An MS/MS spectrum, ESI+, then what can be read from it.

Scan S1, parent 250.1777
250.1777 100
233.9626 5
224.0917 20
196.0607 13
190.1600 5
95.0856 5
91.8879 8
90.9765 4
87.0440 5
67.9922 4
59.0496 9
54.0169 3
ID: The ion is C13H25NNaO2+. This ion alone may not settle the call. Observed at 332 s.

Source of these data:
Mass spectrometer: Q Exactive
Study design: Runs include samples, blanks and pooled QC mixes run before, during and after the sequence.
Dataset: Laboratory UC Berkeley Metabolomics
Keywords: metabolomics, LC/MS
Repository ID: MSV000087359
